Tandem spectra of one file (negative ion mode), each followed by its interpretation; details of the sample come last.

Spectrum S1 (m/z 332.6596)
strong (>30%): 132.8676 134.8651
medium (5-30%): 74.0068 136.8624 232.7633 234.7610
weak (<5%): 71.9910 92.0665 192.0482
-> Reads as inorganic or metal-containing ion. RT 317 s. Collision energy 77.

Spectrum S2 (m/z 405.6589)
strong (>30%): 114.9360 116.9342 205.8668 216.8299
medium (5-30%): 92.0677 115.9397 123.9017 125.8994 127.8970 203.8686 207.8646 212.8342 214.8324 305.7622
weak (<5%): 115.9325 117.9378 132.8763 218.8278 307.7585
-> Reads as inorganic or metal-containing ion. RT 314 s. Collision energy 77.

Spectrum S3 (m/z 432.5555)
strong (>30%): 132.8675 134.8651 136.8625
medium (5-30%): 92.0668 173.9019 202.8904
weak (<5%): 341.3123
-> Reads as inorganic or metal-containing ion. RT 318 s. Collision energy 77.

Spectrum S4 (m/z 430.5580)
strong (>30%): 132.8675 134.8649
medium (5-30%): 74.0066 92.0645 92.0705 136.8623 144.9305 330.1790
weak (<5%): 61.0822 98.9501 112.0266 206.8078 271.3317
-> Reads as inorganic or metal-containing ion. RT 318 s. Collision energy 77.

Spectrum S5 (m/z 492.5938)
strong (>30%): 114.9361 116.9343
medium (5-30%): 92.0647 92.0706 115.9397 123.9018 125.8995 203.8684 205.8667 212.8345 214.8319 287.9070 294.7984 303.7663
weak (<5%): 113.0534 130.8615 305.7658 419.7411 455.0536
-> Reads as inorganic or metal-containing ion. RT 314 s. Collision energy 77.

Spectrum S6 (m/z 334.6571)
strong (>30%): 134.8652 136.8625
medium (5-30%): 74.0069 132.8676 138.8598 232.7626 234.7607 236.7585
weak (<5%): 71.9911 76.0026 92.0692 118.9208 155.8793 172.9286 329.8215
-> Reads as inorganic or metal-containing ion. RT 318 s. Collision energy 77.

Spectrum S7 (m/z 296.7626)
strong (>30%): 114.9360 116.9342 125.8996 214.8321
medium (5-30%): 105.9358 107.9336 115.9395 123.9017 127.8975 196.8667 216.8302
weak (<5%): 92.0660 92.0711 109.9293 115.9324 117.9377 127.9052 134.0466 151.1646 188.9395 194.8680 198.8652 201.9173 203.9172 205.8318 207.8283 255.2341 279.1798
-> Reads as inorganic or metal-containing ion. RT 313 s. Collision energy 77.

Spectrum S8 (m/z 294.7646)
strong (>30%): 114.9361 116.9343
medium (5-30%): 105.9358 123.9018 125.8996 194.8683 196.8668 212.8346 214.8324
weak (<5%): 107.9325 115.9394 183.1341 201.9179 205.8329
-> Reads as inorganic or metal-containing ion. RT 317 s. Collision energy 77.

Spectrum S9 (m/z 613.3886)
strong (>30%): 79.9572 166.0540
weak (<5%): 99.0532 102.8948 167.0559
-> Candidate ion formulas, none certain: C32H57N2O7S- 0.69. Top candidate: [M-H]- of C32H58N2O7S. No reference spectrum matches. RT 311 s. Collision energy 77.

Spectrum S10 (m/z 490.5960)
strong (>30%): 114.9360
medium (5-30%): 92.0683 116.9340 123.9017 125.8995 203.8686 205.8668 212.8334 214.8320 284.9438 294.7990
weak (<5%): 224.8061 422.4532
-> Reads as inorganic or metal-containing ion. RT 318 s. Collision energy 77.

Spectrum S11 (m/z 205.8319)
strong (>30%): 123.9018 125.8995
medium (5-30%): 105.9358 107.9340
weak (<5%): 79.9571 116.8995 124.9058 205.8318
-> Reads as inorganic or metal-containing ion. RT 313 s. Collision energy 77.

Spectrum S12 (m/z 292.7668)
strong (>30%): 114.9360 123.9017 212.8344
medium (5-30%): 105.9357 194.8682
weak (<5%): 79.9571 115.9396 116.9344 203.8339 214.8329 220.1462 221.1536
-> Reads as inorganic or metal-containing ion. RT 320 s. Collision energy 77.

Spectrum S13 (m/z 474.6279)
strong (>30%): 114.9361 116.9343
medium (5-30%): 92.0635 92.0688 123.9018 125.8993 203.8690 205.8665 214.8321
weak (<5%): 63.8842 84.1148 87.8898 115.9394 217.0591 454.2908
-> Reads as inorganic or metal-containing ion. RT 314 s. Collision energy 77.

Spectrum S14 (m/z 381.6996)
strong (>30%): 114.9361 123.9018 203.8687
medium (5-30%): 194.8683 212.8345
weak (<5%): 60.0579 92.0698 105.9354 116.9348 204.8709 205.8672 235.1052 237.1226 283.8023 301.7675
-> Reads as inorganic or metal-containing ion. RT 314 s. Collision energy 77.

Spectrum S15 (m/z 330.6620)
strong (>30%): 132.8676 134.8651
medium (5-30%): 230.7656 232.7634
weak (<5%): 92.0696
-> Reads as inorganic or metal-containing ion. RT 318 s. Collision energy 77.

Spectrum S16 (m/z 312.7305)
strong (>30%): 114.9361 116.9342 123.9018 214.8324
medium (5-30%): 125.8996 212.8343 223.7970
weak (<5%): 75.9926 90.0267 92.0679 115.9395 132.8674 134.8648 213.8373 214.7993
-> Reads as inorganic or metal-containing ion. RT 313 s. Collision energy 77.

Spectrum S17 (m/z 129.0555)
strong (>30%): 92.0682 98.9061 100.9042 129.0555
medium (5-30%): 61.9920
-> The ion is C6H9O3-. Much of the strong signal is not assigned to this ion. RT 316 s. Collision energy 77.

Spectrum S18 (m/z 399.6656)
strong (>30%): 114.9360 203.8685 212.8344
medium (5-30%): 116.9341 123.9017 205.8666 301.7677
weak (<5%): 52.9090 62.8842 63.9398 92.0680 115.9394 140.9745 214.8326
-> Reads as inorganic or metal-containing ion. RT 314 s. Collision energy 77.

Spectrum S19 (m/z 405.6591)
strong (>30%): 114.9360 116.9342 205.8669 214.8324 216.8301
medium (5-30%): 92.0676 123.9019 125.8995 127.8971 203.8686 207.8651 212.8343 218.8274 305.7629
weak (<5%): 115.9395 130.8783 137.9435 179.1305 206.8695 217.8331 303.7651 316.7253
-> Reads as inorganic or metal-containing ion. RT 313 s. Collision energy 77.

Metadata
Mass spectrometer: Thermo Q Exactive Orbitrap
Preparation in this study: Cells quenched with liquid nitrogen, extracted with ice-cold methanol by freeze/thaw cycles, dried and resuspended. ZIC-pHILIC HILIC on Dionex 3000 with Q Exactive Orbitrap, positive/negative polarity switching, full scan.
Run details: method: MS/MS negative mode; run type: pooled QC; chromatography: HILIC; SeQuant ZIC-pHILIC (150 x 4.2 mm, 5 um); material: Cultured cells
Dataset: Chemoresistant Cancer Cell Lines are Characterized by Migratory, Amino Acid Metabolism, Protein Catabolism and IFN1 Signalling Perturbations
